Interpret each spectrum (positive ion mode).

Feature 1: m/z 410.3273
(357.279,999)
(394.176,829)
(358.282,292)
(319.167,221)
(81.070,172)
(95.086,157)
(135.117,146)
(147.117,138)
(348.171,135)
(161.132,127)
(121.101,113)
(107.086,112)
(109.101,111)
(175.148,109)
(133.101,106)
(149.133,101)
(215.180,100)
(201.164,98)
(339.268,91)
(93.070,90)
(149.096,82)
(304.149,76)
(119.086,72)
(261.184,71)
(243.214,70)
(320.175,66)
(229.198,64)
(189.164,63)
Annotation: Likely Deoxycholic acid, CC(CCC(=O)O)C1CCC2C3CCC4CC(O)CCC4(C)C3CC(O)C12C or a close isomer (C24H40O4, [M+NH4]+). Likely class: Steroids and steroid derivatives. Confidence 0.81. RT 4.7 min.
Fragment ions: 357.279: C24H37O2+ (2 H2O + NH3 lost); 339.268: C24H35O+ (H9NO3 lost); 215.180: C16H23+ (C8H21NO4 lost); 201.164: C15H21+; 189.164: C14H21+; 175.148: C13H19+; 161.132: C12H17+; 149.133: C11H17+; 149.096: C10H13O+; 147.117: C11H15+; 135.117: C10H15+; 133.101: C10H13+; 121.101: C9H13+; 119.086: C9H11+; 109.101: C8H13+; 107.086: C8H11+; 95.086: C7H11+; 93.070: C7H9+; 81.070: C6H9+
Possible structures for C24H40O4 [M+NH4]+ (probability): Deoxycholic acid, CC(CCC(=O)O)C1CCC2C3CCC4CC(O)CCC4(C)C3CC(O)C12C 0.39; Hyodeoxycholic acid, CC(CCC(=O)O)C1CCC2C3CC(O)C4CC(O)CCC4(C)C3CCC12C 0.08; ChenoDeoxyCholic acid, CC(CCC(=O)O)C1CCC2C3C(O)CC4CC(O)CCC4(C)C3CCC12C 0.08; CC(CCC(=O)O)C1CCC2C3CCC4CC(O)CCC4(C)C3C(O)CC12C 0.04; 11beta,12beta-Dihydroxy-5beta-cholan-24-oic Acid, CC(CCC(=O)O)C1CCC2C3CCC4CCCCC4(C)C3C(O)C(O)C12C 0.04; not listed 0.37

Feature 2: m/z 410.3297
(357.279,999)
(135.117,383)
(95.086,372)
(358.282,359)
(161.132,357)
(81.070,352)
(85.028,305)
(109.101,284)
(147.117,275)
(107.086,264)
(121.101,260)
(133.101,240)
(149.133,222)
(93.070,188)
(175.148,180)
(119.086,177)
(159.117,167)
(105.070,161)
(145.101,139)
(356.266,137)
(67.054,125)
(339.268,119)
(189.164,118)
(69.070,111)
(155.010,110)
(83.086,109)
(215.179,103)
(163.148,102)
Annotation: Likely ChenoDeoxyCholic acid, CC(CCC(=O)O)C1CCC2C3C(O)CC4CC(O)CCC4(C)C3CCC12C or a close isomer (C24H40O4, [M+NH4]+). Confidence 0.77. RT 4.5 min.
Fragment ions: 357.279: C24H37O2+ (2 H2O + NH3 lost); 339.268: C24H35O+ (H9NO3 lost); 215.179: C16H23+ (C8H21NO4 lost); 189.164: C14H21+; 175.148: C13H19+; 163.148: C12H19+; 161.132: C12H17+; 159.117: C12H15+; 149.133: C11H17+; 147.117: C11H15+; 145.101: C11H13+; 135.117: C10H15+; 133.101: C10H13+; 121.101: C9H13+; 119.086: C9H11+; 109.101: C8H13+; 107.086: C8H11+; 105.070: C8H9+; 95.086: C7H11+; 93.070: C7H9+; 85.028: C4H5O2+; 83.086: C6H11+; 81.070: C6H9+; 69.070: C5H9+; 67.054: C5H7+

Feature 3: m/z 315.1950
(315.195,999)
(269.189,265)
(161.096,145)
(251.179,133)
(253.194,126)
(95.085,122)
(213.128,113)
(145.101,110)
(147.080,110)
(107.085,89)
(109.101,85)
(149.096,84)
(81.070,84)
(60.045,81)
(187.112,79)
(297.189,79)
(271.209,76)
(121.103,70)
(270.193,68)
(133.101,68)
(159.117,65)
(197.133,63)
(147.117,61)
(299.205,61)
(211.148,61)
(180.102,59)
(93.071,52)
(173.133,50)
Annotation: Likely formula C20H26O3 ([M+H]+, ion C20H27O3+). Confidence 0.71. RT 4.5 min.
Fragment ions: 315.195: C20H27O3+ (precursor); 269.189: C19H25O+ (CH2O2 lost); 253.194: C19H25+ (CH2O3 lost); 251.179: C19H23+ (CH2O2 + H2O lost); 213.128: C15H17O+ (C5H10O2 lost); 211.148: C16H19+ (C4H8O3 lost); 197.133: C15H17+ (C5H10O3 lost); 187.112: C13H15O+ (C7H12O2 lost); 173.133: C13H17+ (C7H10O3 lost); 161.096: C11H13O+ (C9H14O2 lost); 159.117: C12H15+ (C8H12O3 lost); 149.096: C10H13O+ (C10H14O2 lost); 147.117: C11H15+ (C9H12O3 lost); 147.080: C10H11O+ (C10H16O2 lost); 145.101: C11H13+ (C9H14O3 lost); 133.101: C10H13+ (C10H14O3 lost); 109.101: C8H13+; 107.085: C8H11+; 95.085: C7H11+; 93.071: C7H9+; 81.070: C6H9+

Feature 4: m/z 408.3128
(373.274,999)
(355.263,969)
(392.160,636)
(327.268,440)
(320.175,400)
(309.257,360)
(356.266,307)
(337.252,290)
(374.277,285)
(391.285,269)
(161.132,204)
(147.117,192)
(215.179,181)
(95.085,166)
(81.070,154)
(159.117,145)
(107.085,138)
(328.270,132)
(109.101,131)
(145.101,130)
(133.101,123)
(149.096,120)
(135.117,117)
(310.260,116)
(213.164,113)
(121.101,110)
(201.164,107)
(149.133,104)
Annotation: Tentatively 7alpha-hydroxy-3-oxo-5beta-cholan-24-oate, CC(CCC(=O)O)C1CCC2C3C(O)CC4CC(=O)CCC4(C)C3CCC12C or a related isomer (C24H38O4, [M+NH4]+). Likely class: Steroids and steroid derivatives. This scan alone may not settle the call. Confidence 0.61. RT 4.7 min.
Fragment ions: 391.285: C24H39O4+ (NH3 lost); 373.274: C24H37O3+ (H2O + NH3 lost); 355.263: C24H35O2+ (2 H2O + NH3 lost); 337.252: C24H33O+ (H9NO3 lost); 327.268: C23H35O+ (CH7NO3 lost); 309.257: C23H33+ (CH9NO4 lost); 215.179: C16H23+ (C8H19NO4 lost); 213.164: C16H21+ (C8H21NO4 lost); 201.164: C15H21+; 161.132: C12H17+; 159.117: C12H15+; 149.133: C11H17+; 149.096: C10H13O+; 147.117: C11H15+; 145.101: C11H13+; 135.117: C10H15+; 133.101: C10H13+; 121.101: C9H13+; 109.101: C8H13+; 107.085: C8H11+; 95.085: C7H11+; 81.070: C6H9+
Possible structures for C24H38O4 [M+NH4]+ (probability): Apocholic acid, CC(CCC(=O)O)C1CCC2=C3CCC4CC(O)CCC4(C)C3CC(O)C21C 0.28; 7alpha-hydroxy-3-oxo-5beta-cholan-24-oate, CC(CCC(=O)O)C1CCC2C3C(O)CC4CC(=O)CCC4(C)C3CCC12C 0.09; not listed 0.63

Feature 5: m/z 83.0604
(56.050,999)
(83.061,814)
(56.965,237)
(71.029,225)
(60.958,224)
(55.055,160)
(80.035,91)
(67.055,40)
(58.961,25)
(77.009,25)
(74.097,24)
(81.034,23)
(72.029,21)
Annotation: [M+H]+ of C4H6N2; best candidate, uncertain: Fomepizole, Cc1cn[nH]c1. Confidence 0.67. RT 4.8 min.
Fragment ions: 83.061: C4H7N2+ (precursor); 56.050: C3H6N+ (HCN lost)
Possible structures for C4H6N2 [M+H]+ (probability): Fomepizole, Cc1cn[nH]c1 0.67; 4-methylimidazole, Cc1cnc[nH]1 0.07; not listed 0.26

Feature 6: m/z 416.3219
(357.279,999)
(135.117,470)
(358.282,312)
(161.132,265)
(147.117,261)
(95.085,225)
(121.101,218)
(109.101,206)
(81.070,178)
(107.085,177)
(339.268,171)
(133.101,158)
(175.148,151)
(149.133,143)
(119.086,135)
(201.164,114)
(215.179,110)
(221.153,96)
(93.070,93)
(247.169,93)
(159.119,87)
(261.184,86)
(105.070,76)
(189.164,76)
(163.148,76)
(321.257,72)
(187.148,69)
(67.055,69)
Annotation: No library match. Formula: undetermined. Low-mass fragments fit 163.148 C12H19+, 161.132 C12H17+, 149.133 C11H17+, 147.117 C11H15+, 135.117 C10H15+, 133.101 C10H13+, 121.101 C9H13+, 119.086 C9H11+, 109.101 C8H13+, 107.085 C8H11+, 105.070 C8H9+, 95.085 C7H11+, 93.070 C7H9+, 81.070 C6H9+, 67.055 C5H7+. RT 4.7 min.

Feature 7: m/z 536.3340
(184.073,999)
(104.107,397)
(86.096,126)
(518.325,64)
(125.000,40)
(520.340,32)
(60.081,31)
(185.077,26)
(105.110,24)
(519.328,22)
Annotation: A weak lead: LPC 18:2;O, C26H50NO8P, [M+H]+. Confidence 0.95. RT 4.4 min.
Fragment ions: 518.325: C26H49NO7P+ (H2O lost); 184.073: C5H15NO4P+; 125.000: C2H6O4P+; 104.107: C5H14NO+; 86.096: C5H12N+

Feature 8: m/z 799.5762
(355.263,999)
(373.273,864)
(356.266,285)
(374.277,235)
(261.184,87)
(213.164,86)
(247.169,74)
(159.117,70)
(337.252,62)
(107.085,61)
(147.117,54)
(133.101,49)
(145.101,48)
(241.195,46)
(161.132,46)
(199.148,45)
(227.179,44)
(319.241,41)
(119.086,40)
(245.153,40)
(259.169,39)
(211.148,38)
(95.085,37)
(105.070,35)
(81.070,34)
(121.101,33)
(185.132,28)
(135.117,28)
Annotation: Tentative composition C48H79O9+. Another ion of the same compound would help confirm this. Confidence 0.79. RT 3.9 min.
Fragment ions: 373.273: C24H37O3+; 355.263: C24H35O2+; 337.252: C24H33O+; 319.241: C24H31+; 261.184: C17H25O2+; 247.169: C16H23O2+; 245.153: C16H21O2+; 241.195: C18H25+; 227.179: C17H23+; 213.164: C16H21+; 199.148: C15H19+; 161.132: C12H17+; 159.117: C12H15+; 147.117: C11H15+; 145.101: C11H13+; 133.101: C10H13+; 119.086: C9H11+; 107.085: C8H11+

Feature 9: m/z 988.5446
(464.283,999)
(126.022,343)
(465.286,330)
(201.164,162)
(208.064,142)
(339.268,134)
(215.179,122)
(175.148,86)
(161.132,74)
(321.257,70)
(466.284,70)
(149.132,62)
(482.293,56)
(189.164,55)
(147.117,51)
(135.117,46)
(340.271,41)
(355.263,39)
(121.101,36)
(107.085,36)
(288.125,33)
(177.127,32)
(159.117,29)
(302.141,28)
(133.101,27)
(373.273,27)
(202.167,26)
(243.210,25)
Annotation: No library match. Formula: undetermined. Low-mass fragments fit 161.132 C12H17+, 149.132 C11H17+, 147.117 C11H15+. RT 4.1 min.

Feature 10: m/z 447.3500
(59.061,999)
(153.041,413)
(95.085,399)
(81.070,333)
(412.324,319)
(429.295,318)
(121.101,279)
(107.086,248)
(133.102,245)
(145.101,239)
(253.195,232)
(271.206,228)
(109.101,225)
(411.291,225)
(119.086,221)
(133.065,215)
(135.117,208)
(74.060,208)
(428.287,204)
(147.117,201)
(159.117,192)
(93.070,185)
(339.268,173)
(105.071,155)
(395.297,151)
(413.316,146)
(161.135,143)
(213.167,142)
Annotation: Tentative composition C28H47O4+. This scan alone may not settle the call. Much of the strong signal is not assigned to this ion. RT 4.8 min.

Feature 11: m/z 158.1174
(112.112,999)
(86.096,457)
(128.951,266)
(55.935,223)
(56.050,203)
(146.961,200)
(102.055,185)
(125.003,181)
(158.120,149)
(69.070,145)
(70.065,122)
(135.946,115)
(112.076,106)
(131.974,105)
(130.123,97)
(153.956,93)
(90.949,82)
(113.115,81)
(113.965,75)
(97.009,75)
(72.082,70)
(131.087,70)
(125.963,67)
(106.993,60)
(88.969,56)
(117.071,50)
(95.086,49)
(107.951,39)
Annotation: Likely formula C8H15NO2 ([M+H]+, ion C8H16NO2+). Confidence 0.86. RT 4.5 min.
Fragment ions: 130.123: C7H16NO+ (CO lost); 112.112: C7H14N+ (CH2O2 lost); 112.076: C6H10NO+ (C2H6O lost); 102.055: C4H8NO2+ (C4H8 lost); 95.086: C7H11+ (CH5NO2 lost); 86.096: C5H12N+ (C3H4O2 lost); 72.082: C4H10N+ (C4H6O2 lost); 70.065: C4H8N+ (C4H8O2 lost); 69.070: C5H9+ (C3H7NO2 lost); 56.050: C3H6N+ (C5H10O2 lost)

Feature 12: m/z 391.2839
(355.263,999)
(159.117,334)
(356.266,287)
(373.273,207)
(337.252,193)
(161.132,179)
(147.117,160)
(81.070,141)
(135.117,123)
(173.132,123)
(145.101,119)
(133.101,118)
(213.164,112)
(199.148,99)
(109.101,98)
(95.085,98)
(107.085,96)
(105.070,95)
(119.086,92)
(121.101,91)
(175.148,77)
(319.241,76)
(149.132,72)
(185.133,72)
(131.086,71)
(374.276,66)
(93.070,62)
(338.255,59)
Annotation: Likely cholic acid, CC(CCC(=O)O)C1CCC2C3C(O)CC4CC(O)CCC4(C)C3CC(O)C12C or a close isomer (C24H40O5, [M+H-H2O]+). Likely class: Steroids and steroid derivatives. Confidence 0.74. RT 4.0 min.
Fragment ions: 373.273: C24H37O3+ (H2O lost); 355.263: C24H35O2+ (2 H2O lost); 337.252: C24H33O+ (3 H2O lost); 319.241: C24H31+ (H8O4 lost); 213.164: C16H21+ (C8H18O4 lost); 199.148: C15H19+ (C9H20O4 lost); 185.133: C14H17+; 175.148: C13H19+; 173.132: C13H17+; 161.132: C12H17+; 159.117: C12H15+; 149.132: C11H17+; 147.117: C11H15+; 145.101: C11H13+; 135.117: C10H15+; 133.101: C10H13+; 131.086: C10H11+; 121.101: C9H13+; 119.086: C9H11+; 109.101: C8H13+; 107.085: C8H11+; 105.070: C8H9+; 95.085: C7H11+; 93.070: C7H9+; 81.070: C6H9+
Possible structures (probability): cholic acid, CC(CCC(=O)O)C1CCC2C3C(O)CC4CC(O)CCC4(C)C3CC(O)C12C as [M+H-H2O]+ 0.35; CC(CCC(=O)O)C1CCC2C3CCC4CC(O)CCC4(C)C34OC4CC12C as [M+H]+ 0.04; 3beta-Hydroxy-11-oxo-5beta-cholan-24-oic Acid, CC(CCC(=O)O)C1CCC2C3CCC4CC(O)CCC4(C)C3C(=O)CC12C as [M+H]+ 0.04; CC(CCC(=O)O)C1CCC2C3C(O)CC4CC(O)CCC4(C)C3C(O)CC12C as [M+H-H2O]+ 0.04; 3alpha,12alpha,15alpha-Trihydroxy-5beta-cholan-24-oic Acid, CC(CCC(=O)O)C1CC(O)C2C3CCC4CC(O)CCC4(C)C3CC(O)C12C as [M+H-H2O]+ 0.04; not listed 0.49

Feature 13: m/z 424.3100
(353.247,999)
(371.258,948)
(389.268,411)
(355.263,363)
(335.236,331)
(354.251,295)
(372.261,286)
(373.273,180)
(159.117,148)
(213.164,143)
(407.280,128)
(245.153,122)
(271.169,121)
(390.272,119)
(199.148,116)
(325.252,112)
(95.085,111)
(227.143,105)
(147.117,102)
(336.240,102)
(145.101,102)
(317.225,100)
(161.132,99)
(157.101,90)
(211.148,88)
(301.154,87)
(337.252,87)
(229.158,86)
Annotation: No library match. Formula: undetermined. Low-mass fragments fit 161.132 C12H17+, 159.117 C12H15+, 157.101 C12H13+, 147.117 C11H15+, 145.101 C11H13+, 95.085 C7H11+. RT 4.1 min.

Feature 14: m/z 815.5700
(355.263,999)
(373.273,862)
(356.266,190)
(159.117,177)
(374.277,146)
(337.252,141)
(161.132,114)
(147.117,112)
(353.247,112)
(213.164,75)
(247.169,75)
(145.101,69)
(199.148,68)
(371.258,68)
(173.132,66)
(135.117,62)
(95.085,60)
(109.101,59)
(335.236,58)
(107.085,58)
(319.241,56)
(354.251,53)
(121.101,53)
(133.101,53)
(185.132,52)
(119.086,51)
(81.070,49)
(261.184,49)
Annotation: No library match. Formula: undetermined. Low-mass fragments fit 173.132 C13H17+, 161.132 C12H17+, 159.117 C12H15+, 147.117 C11H15+, 145.101 C11H13+, 135.117 C10H15+, 133.101 C10H13+, 121.101 C9H13+, 119.086 C9H11+, 109.101 C8H13+, 107.085 C8H11+, 95.085 C7H11+. RT 4.3 min.

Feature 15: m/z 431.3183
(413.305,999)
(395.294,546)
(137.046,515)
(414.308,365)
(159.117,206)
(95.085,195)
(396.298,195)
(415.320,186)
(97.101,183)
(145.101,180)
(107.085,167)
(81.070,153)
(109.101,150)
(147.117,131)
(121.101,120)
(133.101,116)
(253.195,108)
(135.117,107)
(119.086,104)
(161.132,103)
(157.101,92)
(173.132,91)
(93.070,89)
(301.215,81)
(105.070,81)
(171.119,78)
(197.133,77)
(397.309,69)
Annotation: Tentative composition C27H43O4+. This scan alone may not settle the call. Confidence 0.85. RT 4.5 min.
Fragment ions: 413.305: C27H41O3+ (H2O lost); 395.294: C27H39O2+ (2 H2O lost); 301.215: C20H29O2+ (C7H14O2 lost); 253.195: C19H25+ (C8H18O4 lost); 197.133: C15H17+; 173.132: C13H17+; 161.132: C12H17+; 159.117: C12H15+; 157.101: C12H13+; 147.117: C11H15+; 145.101: C11H13+; 135.117: C10H15+; 133.101: C10H13+; 121.101: C9H13+; 119.086: C9H11+; 109.101: C8H13+; 107.085: C8H11+; 105.070: C8H9+; 97.101: C7H13+; 95.085: C7H11+; 93.070: C7H9+; 81.070: C6H9+

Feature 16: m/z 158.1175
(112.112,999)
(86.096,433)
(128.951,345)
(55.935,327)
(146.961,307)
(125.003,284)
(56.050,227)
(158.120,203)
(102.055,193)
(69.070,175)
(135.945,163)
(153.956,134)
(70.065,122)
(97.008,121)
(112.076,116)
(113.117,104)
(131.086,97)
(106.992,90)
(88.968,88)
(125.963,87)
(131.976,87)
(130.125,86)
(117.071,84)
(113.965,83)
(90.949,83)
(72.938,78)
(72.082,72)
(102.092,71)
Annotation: Likely formula C8H15NO2 ([M+H]+, ion C8H16NO2+). Confidence 0.86. RT 4.2 min.
Fragment ions: 112.112: C7H14N+ (CH2O2 lost); 112.076: C6H10NO+ (C2H6O lost); 102.092: C5H12NO+ (C3H4O lost); 102.055: C4H8NO2+ (C4H8 lost); 86.096: C5H12N+ (C3H4O2 lost); 72.082: C4H10N+ (C4H6O2 lost); 70.065: C4H8N+ (C4H8O2 lost); 69.070: C5H9+ (C3H7NO2 lost); 56.050: C3H6N+ (C5H10O2 lost)

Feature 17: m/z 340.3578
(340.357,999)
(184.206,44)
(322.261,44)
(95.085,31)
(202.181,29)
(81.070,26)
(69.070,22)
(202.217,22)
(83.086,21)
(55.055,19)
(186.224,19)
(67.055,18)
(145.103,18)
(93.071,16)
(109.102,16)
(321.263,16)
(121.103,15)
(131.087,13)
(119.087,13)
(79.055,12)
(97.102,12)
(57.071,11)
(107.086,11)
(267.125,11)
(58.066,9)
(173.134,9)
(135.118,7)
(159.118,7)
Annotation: Likely formula C22H45NO ([M+H]+, ion C22H46NO+). Confidence 0.71. RT 4.7 min.
Fragment ions: 340.357: C22H46NO+ (precursor); 202.217: C12H28NO+ (C10H18 lost); 184.206: C12H26N+ (C10H20O lost); 135.118: C10H15+; 109.102: C8H13+; 107.086: C8H11+; 97.102: C7H13+; 95.085: C7H11+; 93.071: C7H9+; 83.086: C6H11+; 81.070: C6H9+; 79.055: C6H7+; 69.070: C5H9+; 67.055: C5H7+; 58.066: C3H8N+; 57.071: C4H9+; 55.055: C4H7+

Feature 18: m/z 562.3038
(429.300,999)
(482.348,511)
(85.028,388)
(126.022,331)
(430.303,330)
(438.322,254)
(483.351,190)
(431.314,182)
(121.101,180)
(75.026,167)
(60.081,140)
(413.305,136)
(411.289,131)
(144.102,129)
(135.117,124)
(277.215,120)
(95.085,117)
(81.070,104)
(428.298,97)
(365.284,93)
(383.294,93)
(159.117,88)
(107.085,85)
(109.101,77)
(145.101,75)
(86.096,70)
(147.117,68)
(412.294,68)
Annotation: Tentative composition C27H48NO9S+. This scan alone may not settle the call. Confidence 0.80. RT 4.0 min.
Fragment ions: 482.348: C27H48NO6+ (SO3 lost); 438.322: C25H44NO5+ (C2H4O4S lost); 428.298: C23H42NO6+ (C4H6O3S lost); 383.294: C26H39O2+ (CH9NO7S lost); 365.284: C26H37O+ (CH11NO8S lost); 277.215: C18H29O2+; 159.117: C12H15+; 147.117: C11H15+; 145.101: C11H13+; 135.117: C10H15+; 121.101: C9H13+; 109.101: C8H13+; 107.085: C8H11+; 95.085: C7H11+; 85.028: C4H5O2+; 81.070: C6H9+; 75.026: C3H7S+

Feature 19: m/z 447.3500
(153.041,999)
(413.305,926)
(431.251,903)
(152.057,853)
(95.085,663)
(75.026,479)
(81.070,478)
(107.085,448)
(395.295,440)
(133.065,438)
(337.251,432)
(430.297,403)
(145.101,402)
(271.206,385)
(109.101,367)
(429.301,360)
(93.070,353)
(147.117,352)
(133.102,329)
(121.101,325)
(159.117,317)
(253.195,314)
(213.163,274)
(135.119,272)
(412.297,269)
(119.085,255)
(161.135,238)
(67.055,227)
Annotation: Tentative composition C28H47O4+. This scan alone may not settle the call. Confidence 0.58. RT 4.5 min.
Fragment ions: 413.305: C27H41O3+ (CH6O lost); 395.295: C27H39O2+ (CH8O2 lost); 271.206: C19H27O+ (C9H20O3 lost); 213.163: C16H21+; 159.117: C12H15+; 147.117: C11H15+; 145.101: C11H13+; 133.102: C10H13+; 133.065: C9H9O+; 121.101: C9H13+; 119.085: C9H11+; 109.101: C8H13+; 107.085: C8H11+; 95.085: C7H11+; 93.070: C7H9+; 81.070: C6H9+; 67.055: C5H7+

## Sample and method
Source: Mus musculus
Instrument: Q Exactive
This injection: material: feces; medium: high-fat diet; time: age 16 weeks; method: RPLC positive mode Q Exactive; health: healthy; genotype: Ldlr knockout; treatment: air (control)
Title: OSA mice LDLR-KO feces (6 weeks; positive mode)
